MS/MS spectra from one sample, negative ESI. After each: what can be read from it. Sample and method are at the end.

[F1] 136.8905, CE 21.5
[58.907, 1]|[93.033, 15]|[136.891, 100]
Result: Likely inorganic or metal-containing ion. This scan alone may not settle the call. Estimated probability 0.78. It comes off at 199 s.

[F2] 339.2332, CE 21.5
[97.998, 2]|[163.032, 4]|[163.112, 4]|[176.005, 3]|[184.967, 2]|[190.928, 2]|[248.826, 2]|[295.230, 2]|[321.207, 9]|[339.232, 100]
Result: The ion is C23H31O2-. This scan alone may not settle the call. It comes off at 199 s.

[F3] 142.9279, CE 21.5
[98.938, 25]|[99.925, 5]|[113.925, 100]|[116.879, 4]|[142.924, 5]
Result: Likely inorganic or metal-containing ion. Estimated probability 0.80. It comes off at 203 s.

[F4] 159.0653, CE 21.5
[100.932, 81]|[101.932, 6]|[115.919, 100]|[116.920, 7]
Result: Likely inorganic or metal-containing ion. Estimated probability 0.80. The spectrum may be mixed. It comes off at 204 s.

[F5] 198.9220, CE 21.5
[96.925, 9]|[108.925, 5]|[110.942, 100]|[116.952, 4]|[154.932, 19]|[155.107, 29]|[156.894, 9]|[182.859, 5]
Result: Likely inorganic or metal-containing ion. Estimated probability 0.80. It comes off at 199 s.

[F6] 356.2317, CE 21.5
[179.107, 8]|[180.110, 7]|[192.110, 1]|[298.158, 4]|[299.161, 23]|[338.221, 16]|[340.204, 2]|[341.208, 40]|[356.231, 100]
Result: Best ion formula, uncertain: C23H31O3-. What was isolated is the M+1 isotope of that ion. It comes off at 202 s.

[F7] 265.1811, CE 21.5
[71.200, 8]|[219.175, 100] C15H23O- loss of CH2O2
Result: The ion is C16H25O3-. This scan alone may not settle the call. Estimated probability 0.97. It comes off at 207 s.

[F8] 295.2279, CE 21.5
[171.102, 1]|[195.138, 1]|[277.187, 1]|[277.217, 3] C18H29O2- loss of H2O|[295.228, 100] precursor
Result: The ion is C18H31O3-. Class: Fatty Acyls. This scan alone may not settle the call. Estimated probability 0.98. It comes off at 205 s.

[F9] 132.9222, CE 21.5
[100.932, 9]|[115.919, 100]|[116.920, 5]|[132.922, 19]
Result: Likely inorganic or metal-containing ion. This scan alone may not settle the call. Estimated probability 0.78. It comes off at 202 s.

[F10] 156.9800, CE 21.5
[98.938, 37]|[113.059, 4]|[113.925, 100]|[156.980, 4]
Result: Likely inorganic or metal-containing ion. Estimated probability 0.80. It comes off at 202 s.

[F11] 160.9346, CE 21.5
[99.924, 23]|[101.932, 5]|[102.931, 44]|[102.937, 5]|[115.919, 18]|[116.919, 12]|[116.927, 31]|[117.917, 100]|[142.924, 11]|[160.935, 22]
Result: Likely inorganic or metal-containing ion. Estimated probability 0.80. The spectrum may be mixed. It comes off at 201 s.

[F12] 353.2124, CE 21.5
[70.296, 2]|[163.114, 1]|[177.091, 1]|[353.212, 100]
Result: C23H29O3-; most likely C23H30O3 as [M-H]-. No structure assigned. It comes off at 205 s.

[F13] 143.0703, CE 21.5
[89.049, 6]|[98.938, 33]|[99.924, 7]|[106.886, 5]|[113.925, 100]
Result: Likely inorganic or metal-containing ion. Estimated probability 0.80. The spectrum may be mixed. It comes off at 201 s.

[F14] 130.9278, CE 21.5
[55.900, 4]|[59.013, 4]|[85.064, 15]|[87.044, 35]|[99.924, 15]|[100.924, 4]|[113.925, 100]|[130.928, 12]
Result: Likely inorganic or metal-containing ion. Estimated probability 0.80. The spectrum may be mixed. It comes off at 204 s.

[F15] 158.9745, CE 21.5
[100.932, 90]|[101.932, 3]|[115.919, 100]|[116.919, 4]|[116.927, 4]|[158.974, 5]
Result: Likely inorganic or metal-containing ion. Estimated probability 0.80. It comes off at 201 s.

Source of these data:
Sample origin: Solanum lycopersicum
Instrument: Thermo Q Exactive Plus Orbitrap
Material: roots
Extract: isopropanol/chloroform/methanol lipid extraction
Treatment: control (no waterlogging)
Strain: Moneymaker
Method: C30 reversed phase, negative mode
Sample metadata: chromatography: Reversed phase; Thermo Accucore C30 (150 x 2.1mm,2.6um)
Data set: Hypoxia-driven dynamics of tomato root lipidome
